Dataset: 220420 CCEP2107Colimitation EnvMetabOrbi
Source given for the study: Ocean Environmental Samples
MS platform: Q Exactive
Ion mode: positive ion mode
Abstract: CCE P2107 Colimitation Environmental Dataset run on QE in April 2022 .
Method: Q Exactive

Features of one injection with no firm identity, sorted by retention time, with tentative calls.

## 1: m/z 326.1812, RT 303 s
≤ 8 % at m/z 87.0442 [C4H7O2+], 245.1172, 263.1278, 291.1229, 309.1313.
8–33 % at m/z 131.0704 [C6H11O3+], 161.0810 [C7H13O4+].
> 33 % at m/z 117.0547 [C5H9O3+].
ID: [M+NH4]+ of C13H24O8; a weak lead is COC(=O)CCOCCOCCOCCOCC(=O)OC or something close to it. Class: Carboxylic acids and derivatives.
Structure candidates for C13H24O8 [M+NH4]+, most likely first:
COC(=O)CCOCCOCCOCCOCC(=O)OC, p=18%
COC(=O)COCCOCCOCCOCCOCC=O, p=15%
COC(=O)CCOCCOCCOCCOCCC(=O)O, p=4%
not listed, p=63%

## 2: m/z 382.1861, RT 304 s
8–33 % at m/z 131.0704 [C6H11O3+], 275.1279 [C16H19O4+], 285.1485 [C18H21O3+ (CH7NO4 lost)], 289.1072 [C16H17O5+ (C3H11NO2 lost)].
> 33 % at m/z 117.0547 [C5H9O3+], 303.1227 [C17H19O5+ (C2H9NO2 lost)], 303.1591 [C18H23O4+ (CH5NO3 lost)], 321.1332 [C17H21O6+ (C2H7NO lost)], 331.1173, 331.1543, 349.1277, 349.1651, 367.1383, 367.1761.
ID: Tentative composition C19H28NO7+.

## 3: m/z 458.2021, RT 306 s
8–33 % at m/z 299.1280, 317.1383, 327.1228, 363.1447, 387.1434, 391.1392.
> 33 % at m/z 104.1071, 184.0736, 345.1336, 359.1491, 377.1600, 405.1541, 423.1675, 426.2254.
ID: By mass alone: 104.1071 C5H14NO+.

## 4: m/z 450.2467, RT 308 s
≤ 8 % at m/z 87.0443 [C4H7O2+], 239.1067, 415.1833, 433.1505, 450.2414.
8–33 % at m/z 104.1071, 177.1125 [C8H17O4+], 184.0735 [C6H15ClNO3+], 433.2264.
> 33 % at m/z 89.0599 [C4H9O2+], 107.0259 [C4H8ClO+], 133.0860 [C6H13O3+], 151.0522 [C6H12ClO2+], 195.0786 [C8H16ClO3+].
ID: Likely OCCOCCOCCOCCOCCOCCOCCOCCOCCCl (C18H37ClO9, [M+NH4]+). Class: Organooxygen compounds.
Structure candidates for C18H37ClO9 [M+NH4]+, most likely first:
OCCOCCOCCOCCOCCOCCOCCOCCOCCCl, p=76%
not listed, p=24%

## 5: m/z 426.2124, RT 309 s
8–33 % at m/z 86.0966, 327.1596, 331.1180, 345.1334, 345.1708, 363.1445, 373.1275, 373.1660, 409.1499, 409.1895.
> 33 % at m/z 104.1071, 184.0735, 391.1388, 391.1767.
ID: By mass alone: 104.1071 C5H14NO+, 86.0966 C5H12N+.

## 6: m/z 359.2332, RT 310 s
8–33 % at m/z 93.0701 [C7H9+], 107.0856 [C8H11+], 122.0965 [C8H12N+], 133.1013 [C10H13+], 135.0805 [C9H11O+], 149.0963 [C10H13O+], 161.0964 [C11H13O+], 164.1071 [C10H14NO+], 176.1063 [C11H14NO+], 196.1335 [C11H18NO2+], 306.1413, 324.1520.
> 33 % at m/z 205.1341 [C12H17N2O+], 359.2342 [C21H31N2O3+ (precursor)].
ID: Ion C21H31N2O3+, likely [M+H]+ of C21H30N2O3; structure open.

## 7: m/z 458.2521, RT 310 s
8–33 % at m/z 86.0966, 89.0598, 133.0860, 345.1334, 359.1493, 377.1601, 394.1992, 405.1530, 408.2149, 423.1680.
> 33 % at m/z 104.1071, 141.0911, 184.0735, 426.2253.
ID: Neutral losses: CH4O to 426.2253. By mass alone: 141.0911 C8H13O2+, 133.0860 C6H13O3+, 104.1071 C5H14NO+, 89.0598 C4H9O2+, 86.0966 C5H12N+.

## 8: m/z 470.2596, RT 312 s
≤ 8 % at m/z 79.0545 [C6H7+], 93.0700 [C7H9+], 111.0805, 125.0962 [C8H13O+], 129.0547, 389.1564, 417.1494, 435.1640.
8–33 % at m/z 103.0390 [C4H7O3+], 107.0856 [C8H11+], 135.0805 [C9H11O+], 153.0911 [C9H13O2+], 371.1735.
> 33 % at m/z 227.1279 [C12H19O4+].
ID: Tentative composition C20H40NO11+.
